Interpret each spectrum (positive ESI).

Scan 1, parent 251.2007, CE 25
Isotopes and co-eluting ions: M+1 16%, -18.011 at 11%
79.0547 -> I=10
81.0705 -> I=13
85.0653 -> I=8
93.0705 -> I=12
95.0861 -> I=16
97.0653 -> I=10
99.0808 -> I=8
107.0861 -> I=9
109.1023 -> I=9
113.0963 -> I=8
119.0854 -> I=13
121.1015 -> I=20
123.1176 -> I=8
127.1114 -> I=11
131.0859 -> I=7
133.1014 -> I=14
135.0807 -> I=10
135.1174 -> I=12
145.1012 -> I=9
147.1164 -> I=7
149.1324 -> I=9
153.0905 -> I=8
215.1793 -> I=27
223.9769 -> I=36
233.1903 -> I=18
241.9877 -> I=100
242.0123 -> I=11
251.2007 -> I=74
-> The ion is C16H27O2+. It comes off at 754 s.

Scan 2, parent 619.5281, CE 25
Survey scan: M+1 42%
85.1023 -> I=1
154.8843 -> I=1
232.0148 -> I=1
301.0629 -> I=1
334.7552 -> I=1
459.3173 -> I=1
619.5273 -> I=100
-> The ion is C37H72NaO5+. This scan alone may not settle the call. It comes off at 758 s.

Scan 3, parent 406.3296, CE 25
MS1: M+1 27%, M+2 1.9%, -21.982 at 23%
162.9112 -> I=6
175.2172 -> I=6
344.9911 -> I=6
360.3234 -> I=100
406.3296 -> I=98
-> Ion formula probably C23H45NNaO3+. This scan alone may not settle the call. It comes off at 754 s.

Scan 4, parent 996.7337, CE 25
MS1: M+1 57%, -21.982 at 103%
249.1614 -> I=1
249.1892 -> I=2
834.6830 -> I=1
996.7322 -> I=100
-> The ion is C54H103NNaO13+. Another ion of the same compound would help confirm this. It comes off at 761 s.

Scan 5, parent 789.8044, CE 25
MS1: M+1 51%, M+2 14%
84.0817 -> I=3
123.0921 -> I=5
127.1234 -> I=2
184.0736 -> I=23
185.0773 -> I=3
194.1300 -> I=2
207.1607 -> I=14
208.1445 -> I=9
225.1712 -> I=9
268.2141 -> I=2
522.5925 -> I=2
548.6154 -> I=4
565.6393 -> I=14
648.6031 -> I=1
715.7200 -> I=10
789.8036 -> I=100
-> Low-mass fragments fit 127.1234 C7H15N2+, 123.0921 C7H11N2+. It comes off at 759 s.

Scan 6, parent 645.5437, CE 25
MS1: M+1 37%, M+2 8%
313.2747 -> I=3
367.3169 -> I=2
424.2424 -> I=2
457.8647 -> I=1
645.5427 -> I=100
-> The ion is C39H74NaO5+. This scan alone may not settle the call. It comes off at 760 s.

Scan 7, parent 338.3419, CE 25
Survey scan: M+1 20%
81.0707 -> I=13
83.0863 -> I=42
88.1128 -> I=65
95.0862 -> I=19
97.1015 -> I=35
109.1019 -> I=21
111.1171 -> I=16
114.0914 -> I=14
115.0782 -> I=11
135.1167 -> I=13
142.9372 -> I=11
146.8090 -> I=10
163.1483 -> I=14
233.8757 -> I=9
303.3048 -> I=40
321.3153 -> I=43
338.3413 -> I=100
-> Low-mass fragments fit 114.0914 C6H12NO+, 111.1171 C8H15+, 109.1019 C8H13+, 97.1015 C7H13+, 95.0862 C7H11+, 88.1128 C5H14N+, 83.0863 C6H11+, 81.0707 C6H9+. It comes off at 752 s.

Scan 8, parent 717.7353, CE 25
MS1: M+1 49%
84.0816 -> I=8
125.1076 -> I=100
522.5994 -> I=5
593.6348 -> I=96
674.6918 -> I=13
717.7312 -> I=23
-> Low-mass fragments fit 125.1076 C7H13N2+, 84.0816 C5H10N+. It comes off at 755 s.

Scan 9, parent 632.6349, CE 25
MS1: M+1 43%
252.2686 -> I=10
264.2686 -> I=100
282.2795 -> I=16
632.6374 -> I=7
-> The ion is C42H82NO2+. It comes off at 755 s.

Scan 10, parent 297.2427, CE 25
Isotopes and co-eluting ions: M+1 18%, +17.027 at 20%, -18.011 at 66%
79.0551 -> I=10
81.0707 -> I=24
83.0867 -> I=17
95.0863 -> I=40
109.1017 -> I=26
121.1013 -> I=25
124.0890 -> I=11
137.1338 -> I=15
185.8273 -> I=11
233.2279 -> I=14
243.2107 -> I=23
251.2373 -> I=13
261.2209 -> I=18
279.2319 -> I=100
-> The ion is C18H33O3+. (p = 1.00). It comes off at 755 s.
Peak assignments: 79.0551 C6H7+; 81.0707 C6H9+; 83.0867 C6H11+; 95.0863 C7H11+; 109.1017 C8H13+; 121.1013 C9H13+; 137.1338 C10H17+; 233.2279 C17H29+ (loss of CH2O2 + H2O); 251.2373 C17H31O+ (loss of CH2O2)

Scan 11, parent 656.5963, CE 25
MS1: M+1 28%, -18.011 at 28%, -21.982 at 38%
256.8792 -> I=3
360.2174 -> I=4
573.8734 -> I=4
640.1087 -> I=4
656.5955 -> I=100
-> The ion is C41H79NNaO3+. Another ion of the same compound would help confirm this. It comes off at 751 s.

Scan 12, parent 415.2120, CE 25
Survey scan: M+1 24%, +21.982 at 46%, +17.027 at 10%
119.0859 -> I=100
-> Ion formula probably C24H31O6+. (p = 0.72). It comes off at 753 s.
Peak assignments: 119.0859 C9H11+
Candidates, with the chance of each: Dimethyldibenzylidene sorbitol, Cc1ccc(C2OC3COC(c4ccc(C)c(C)c4)OC3C(C(O)CO)O2)cc1C as [M+H]+ (0.26); Schizandrin, COc1cc2c(c(OC)c1OC)-c1c(cc(OC)c(OC)c1OC)CC(C)(O)C(C)C2 as [M+H-H2O]+ (0.07); CCc1ccc(C2OC3COC(c4ccc(CC)cc4)OC3C(C(O)CO)O2)cc1 as [M+H]+ (0.05); none of these (0.62)

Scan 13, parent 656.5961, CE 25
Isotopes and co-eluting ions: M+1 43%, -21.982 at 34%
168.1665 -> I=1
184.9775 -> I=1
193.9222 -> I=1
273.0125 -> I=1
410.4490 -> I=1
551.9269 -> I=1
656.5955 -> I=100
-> The ion is C41H79NNaO3+. Another ion of the same compound would help confirm this. It comes off at 758 s.

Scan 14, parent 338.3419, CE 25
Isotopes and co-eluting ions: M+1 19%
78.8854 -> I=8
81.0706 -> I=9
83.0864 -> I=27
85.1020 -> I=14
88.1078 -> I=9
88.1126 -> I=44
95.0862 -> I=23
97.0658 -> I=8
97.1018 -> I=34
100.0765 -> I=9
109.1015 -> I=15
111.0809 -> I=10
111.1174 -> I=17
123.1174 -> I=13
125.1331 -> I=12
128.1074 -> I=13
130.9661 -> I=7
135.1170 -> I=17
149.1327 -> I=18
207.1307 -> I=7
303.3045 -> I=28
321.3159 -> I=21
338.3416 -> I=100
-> Likely the lipid FA 22:1 amide (C22H43NO, [M+H]+). (p = 0.80). It comes off at 759 s.
Peak assignments: 81.0706 C6H9+; 83.0864 C6H11+; 85.1020 C6H13+; 88.1126 C5H14N+; 95.0862 C7H11+; 97.0658 C6H9O+; 97.1018 C7H13+; 100.0765 C5H10NO+; 109.1015 C8H13+; 111.0809 C7H11O+; 111.1174 C8H15+; 123.1174 C9H15+; 125.1331 C9H17+; 128.1074 C7H14NO+; 135.1170 C10H15+; 149.1327 C11H17+; 321.3159 C22H41O+ (loss of NH3); 338.3416 C22H44NO+ precursor

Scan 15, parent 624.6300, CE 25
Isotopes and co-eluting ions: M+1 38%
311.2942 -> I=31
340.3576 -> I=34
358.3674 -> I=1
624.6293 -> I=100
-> Ion formula probably C40H82NO3+. This scan alone may not settle the call. It comes off at 758 s.

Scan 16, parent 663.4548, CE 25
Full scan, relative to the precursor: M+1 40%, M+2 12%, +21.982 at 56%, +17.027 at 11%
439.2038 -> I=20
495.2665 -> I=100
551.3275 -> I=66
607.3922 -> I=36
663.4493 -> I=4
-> Likely Tris(2,4-di-tert-butylphenyl)phosphate, CC(C)(C)c1ccc(OP(=O)(Oc2ccc(C(C)(C)C)cc2C(C)(C)C)Oc2ccc(C(C)(C)C)cc2C(C)(C)C)c(C(C)(C)C)c1 (C42H63O4P, [M+H]+). It comes off at 752 s.

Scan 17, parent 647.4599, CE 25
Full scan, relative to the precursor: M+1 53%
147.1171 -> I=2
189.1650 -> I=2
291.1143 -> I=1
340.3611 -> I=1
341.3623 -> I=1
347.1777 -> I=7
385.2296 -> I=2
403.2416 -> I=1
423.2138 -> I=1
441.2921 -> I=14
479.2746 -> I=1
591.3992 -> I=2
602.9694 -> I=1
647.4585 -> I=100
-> The ion is C42H64O3P+. It comes off at 760 s.

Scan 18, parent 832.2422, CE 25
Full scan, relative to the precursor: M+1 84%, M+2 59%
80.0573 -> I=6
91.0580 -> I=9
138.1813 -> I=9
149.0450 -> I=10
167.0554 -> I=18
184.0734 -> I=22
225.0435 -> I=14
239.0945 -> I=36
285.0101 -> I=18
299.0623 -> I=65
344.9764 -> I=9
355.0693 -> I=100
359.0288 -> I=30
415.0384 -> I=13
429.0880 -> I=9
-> Likely siloxane background ion. (p = 0.95). It comes off at 757 s.

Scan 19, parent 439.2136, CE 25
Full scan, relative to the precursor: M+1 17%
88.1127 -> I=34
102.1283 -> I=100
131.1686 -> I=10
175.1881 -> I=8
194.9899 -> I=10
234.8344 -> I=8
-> Low-mass fragments fit 102.1283 C6H16N+, 88.1127 C5H14N+. It comes off at 757 s.

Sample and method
Organism: Homo sapiens
Instrument: Thermo Q Exactive Orbitrap
Medium: DMEM with 10% fetal bovine serum
Strain: RCC4
Material: renal cancer cells
Extract: methanol-chloroform lipid extraction
Genotype: STBD1 knockdown (shSTBD1)
Method: positive ion mode
Study: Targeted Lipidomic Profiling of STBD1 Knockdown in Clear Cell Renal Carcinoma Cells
